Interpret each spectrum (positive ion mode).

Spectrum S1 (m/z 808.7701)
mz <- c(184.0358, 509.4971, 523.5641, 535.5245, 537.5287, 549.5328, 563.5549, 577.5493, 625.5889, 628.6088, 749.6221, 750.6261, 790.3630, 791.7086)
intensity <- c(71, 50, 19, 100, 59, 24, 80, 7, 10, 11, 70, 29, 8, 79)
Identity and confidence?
Best ion formula, uncertain: C51H102NO5+. A better scan would help confirm this. tR 70.0 min.

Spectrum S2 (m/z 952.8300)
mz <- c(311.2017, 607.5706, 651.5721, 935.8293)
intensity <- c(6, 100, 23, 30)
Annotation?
Best ion formula, uncertain: C61H110NO6+. A better scan would help confirm this. tR 69.9 min.

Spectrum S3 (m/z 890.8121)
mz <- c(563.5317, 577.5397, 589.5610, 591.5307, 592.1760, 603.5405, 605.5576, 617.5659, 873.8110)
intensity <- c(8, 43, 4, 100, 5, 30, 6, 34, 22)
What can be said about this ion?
Best ion formula, uncertain: C56H108NO6+. tR 69.4 min.
Peak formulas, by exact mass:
591.5307: C38H71O4+
617.5659: C37H77O6+
873.8110: C56H107NO5+•

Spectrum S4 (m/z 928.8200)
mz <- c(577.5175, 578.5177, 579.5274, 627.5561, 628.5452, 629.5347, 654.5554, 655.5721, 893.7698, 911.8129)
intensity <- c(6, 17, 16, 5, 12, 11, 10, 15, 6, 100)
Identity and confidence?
Best ion formula, uncertain: C59H108NO6+. The selected precursor is its M+2 isotope peak. tR 68.4 min.

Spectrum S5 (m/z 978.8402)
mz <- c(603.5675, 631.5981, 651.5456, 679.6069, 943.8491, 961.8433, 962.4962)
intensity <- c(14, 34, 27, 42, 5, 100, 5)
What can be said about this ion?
Best ion formula, uncertain: C63H112NO6+. tR 68.6 min.
Peak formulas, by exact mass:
603.5675: C40H75O3+
631.5981: C42H79O3+
961.8433: C63H111NO5+•

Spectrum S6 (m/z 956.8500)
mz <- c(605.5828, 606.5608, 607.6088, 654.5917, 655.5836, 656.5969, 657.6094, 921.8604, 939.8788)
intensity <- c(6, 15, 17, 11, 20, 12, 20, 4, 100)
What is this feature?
Best ion formula, uncertain: C61H112NO6+. The selected precursor is its M+2 isotope peak. tR 69.9 min.

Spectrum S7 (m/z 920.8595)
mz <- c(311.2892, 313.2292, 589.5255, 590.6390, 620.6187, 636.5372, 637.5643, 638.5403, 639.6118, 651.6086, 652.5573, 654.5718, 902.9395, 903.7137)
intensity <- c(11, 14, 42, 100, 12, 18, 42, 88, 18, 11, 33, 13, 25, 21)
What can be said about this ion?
Best ion formula, uncertain: C58H114NO6+. tR 69.3 min.

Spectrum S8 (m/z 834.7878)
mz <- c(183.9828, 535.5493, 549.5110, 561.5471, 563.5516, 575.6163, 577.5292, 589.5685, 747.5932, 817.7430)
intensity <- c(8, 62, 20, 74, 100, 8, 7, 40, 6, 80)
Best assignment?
Best ion formula, uncertain: C53H104NO5+. tR 69.8 min.

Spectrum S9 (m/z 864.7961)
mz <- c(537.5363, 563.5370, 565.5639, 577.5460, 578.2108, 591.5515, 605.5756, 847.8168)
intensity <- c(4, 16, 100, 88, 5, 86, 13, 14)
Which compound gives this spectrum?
Best ion formula, uncertain: C54H106NO6+. A better scan would help confirm this. tR 69.5 min.

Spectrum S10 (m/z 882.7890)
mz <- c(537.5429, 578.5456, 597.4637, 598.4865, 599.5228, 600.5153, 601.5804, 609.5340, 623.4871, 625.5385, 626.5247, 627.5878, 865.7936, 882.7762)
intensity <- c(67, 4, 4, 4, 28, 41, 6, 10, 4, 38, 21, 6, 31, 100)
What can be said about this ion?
Best ion formula, uncertain: C57H104NO5+. A better scan would help confirm this. tR 69.2 min.
Peak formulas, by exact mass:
578.5456: C37H72NO3+
599.5228: C39H69NO3+•
625.5385: C41H71NO3+•
626.5247: C41H70O4+•
627.5878: C39H79O5+
882.7762: C57H104NO5+ (precursor)

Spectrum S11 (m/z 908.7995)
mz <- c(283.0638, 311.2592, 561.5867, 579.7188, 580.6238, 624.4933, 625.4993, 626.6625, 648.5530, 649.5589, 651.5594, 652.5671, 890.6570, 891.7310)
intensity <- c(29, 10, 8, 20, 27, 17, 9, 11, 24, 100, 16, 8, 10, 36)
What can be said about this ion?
Best ion formula, uncertain: C59H106NO5+. A better scan would help confirm this. tR 68.4 min.
Peak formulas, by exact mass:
311.2592: C22H33N+•
624.4933: C40H66NO4+
648.5530: C40H74NO5+
649.5589: C40H75NO5+•
651.5594: C43H73NO3+•
652.5671: C43H74NO3+

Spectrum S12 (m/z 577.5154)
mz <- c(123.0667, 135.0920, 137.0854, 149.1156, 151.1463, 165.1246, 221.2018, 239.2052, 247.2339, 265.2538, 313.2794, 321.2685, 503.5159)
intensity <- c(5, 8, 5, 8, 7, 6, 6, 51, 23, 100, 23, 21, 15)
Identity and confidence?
Best ion formula, uncertain: C37H69O4+. tR 69.1 min.

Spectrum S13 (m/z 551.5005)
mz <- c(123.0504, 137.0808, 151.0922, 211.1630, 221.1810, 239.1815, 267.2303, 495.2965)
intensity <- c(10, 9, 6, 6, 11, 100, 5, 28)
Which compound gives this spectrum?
Ion formula C35H67O4+; adduct and structure open. A better scan would help confirm this. tR 69.2 min.

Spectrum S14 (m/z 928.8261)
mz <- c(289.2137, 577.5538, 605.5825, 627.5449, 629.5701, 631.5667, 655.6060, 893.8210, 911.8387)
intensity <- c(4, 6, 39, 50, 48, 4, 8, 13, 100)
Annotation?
Best ion formula, uncertain: C59H110NO6+. tR 69.5 min.

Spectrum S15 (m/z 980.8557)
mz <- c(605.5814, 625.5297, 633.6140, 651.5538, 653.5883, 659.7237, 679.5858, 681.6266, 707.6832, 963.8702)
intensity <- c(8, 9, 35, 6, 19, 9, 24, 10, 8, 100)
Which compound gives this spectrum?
Best ion formula, uncertain: C63H114NO6+. A better scan would help confirm this. tR 70.1 min.

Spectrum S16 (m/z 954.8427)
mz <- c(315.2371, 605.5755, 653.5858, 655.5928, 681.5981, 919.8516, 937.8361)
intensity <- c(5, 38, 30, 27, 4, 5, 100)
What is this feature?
Best ion formula, uncertain: C61H112NO6+. A better scan would help confirm this. tR 69.8 min.
Peak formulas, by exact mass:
653.5858: C44H77O3+
681.5981: C42H81O6+
937.8361: C61H111NO5+•

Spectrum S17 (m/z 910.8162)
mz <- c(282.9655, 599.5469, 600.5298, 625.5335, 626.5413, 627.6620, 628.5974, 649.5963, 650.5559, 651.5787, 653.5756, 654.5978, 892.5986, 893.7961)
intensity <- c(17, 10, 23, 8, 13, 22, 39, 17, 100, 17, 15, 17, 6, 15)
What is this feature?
Best ion formula, uncertain: C59H108NO5+. A better scan would help confirm this. tR 70.0 min.
Peak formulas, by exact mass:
600.5298: C39H70NO3+
628.5974: C42H78NO2+
650.5559: C44H74O3+•
654.5978: C40H80NO5+
893.7961: C59H105O5+ loss of NH3

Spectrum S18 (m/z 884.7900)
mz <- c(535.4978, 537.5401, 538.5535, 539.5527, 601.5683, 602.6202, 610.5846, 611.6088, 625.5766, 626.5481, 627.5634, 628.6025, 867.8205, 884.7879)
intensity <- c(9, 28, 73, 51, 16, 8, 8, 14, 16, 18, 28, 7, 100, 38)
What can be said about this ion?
Best ion formula, uncertain: C57H104NO5+. The selected precursor is its M+2 isotope peak. tR 69.3 min.

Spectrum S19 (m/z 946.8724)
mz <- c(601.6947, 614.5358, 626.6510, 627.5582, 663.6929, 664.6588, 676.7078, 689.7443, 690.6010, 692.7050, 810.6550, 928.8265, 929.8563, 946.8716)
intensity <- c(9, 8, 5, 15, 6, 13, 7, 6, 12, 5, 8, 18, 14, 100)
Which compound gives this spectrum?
Best ion formula, uncertain: C60H116NO6+. A better scan would help confirm this. tR 69.0 min.

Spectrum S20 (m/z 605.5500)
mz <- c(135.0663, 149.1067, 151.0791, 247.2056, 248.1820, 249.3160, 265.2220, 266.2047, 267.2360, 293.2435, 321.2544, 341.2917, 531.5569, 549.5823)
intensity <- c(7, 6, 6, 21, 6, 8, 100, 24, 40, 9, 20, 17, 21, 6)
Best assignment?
Ion formula C39H73O4+; adduct and structure open. A better scan would help confirm this. tR 69.2 min.

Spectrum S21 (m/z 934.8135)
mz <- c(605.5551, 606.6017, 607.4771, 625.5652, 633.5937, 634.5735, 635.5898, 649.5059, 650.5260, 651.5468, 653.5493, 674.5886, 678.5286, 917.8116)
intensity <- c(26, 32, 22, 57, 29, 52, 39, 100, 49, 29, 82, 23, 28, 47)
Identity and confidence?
Best ion formula, uncertain: C61H108NO5+. Another ion of the same compound would help confirm this. tR 70.0 min.
Peak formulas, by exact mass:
633.5937: C45H77O+
634.5735: C40H76NO4+
635.5898: C41H79O4+
649.5059: C42H67NO4+•
650.5260: C43H70O4+•
653.5493: C43H73O4+
917.8116: C61H107NO4+•

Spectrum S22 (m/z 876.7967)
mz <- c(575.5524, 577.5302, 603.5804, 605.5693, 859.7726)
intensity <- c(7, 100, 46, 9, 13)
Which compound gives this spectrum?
Ion formula C55H106NO6+; adduct and structure open. A better scan would help confirm this. tR 69.2 min.

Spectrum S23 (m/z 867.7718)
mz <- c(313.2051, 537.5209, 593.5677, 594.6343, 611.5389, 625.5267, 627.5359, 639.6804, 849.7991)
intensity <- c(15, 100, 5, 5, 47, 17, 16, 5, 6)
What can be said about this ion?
Likely formula C57H102O5 ([M+H]+, ion C57H103O5+). Class: Glycerolipids. tR 69.7 min.
Peak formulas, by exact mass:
537.5209: C35H69O3+
611.5389: C41H71O3+
627.5359: C41H71O4+
639.6804: C46H87+

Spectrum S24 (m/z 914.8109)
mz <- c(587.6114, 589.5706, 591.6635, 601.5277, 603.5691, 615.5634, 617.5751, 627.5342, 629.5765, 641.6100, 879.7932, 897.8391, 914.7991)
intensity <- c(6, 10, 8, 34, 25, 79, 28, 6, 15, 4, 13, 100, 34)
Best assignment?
Ion formula C58H108NO6+; adduct and structure open. A better scan would help confirm this. tR 68.5 min.

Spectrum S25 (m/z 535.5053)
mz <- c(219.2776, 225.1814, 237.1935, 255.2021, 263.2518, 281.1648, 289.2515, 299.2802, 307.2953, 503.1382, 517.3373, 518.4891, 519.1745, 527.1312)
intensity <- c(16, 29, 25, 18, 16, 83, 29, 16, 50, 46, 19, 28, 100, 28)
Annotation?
No confident formula. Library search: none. tR 70.1 min.

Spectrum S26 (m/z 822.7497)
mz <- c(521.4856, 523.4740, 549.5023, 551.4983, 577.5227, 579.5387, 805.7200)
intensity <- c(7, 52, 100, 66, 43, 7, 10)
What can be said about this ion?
Ion formula C51H100NO6+; adduct and structure open. A better scan would help confirm this. tR 68.6 min.

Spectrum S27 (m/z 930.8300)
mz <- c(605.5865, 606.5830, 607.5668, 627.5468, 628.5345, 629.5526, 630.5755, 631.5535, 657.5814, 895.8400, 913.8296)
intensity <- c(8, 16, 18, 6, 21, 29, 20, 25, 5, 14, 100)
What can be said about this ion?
Best ion formula, uncertain: C59H110NO6+. The selected precursor is its M+2 isotope peak. tR 69.5 min.

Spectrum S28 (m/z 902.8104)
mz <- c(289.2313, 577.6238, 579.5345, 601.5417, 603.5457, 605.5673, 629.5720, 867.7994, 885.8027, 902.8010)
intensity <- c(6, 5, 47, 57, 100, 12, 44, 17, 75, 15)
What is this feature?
Ion formula C57H108NO6+; adduct and structure open. tR 69.9 min.
Peak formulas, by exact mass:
577.6238: C40H81O+
579.5345: C37H71O4+
601.5417: C39H71NO3+•
867.7994: C57H105NO4+•

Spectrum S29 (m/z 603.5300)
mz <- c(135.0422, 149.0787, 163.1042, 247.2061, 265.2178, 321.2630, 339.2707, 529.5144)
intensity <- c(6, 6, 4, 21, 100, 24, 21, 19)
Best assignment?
Best ion formula, uncertain: C39H71O4+. A better scan would help confirm this. tR 68.7 min.

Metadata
Species: Homo sapiens
Instrument: LTQ Orbitrap Velos
Preparation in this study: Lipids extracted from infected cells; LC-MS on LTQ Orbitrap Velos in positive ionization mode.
This injection: dose: MOI 5; method: lipidomics, positive ionization, LTQ Orbitrap Velos; material: cells; strain: 2B4; time: 36 h post-infection; treatment: mock infection
Dataset: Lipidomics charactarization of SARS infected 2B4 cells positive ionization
Tags: proteomics
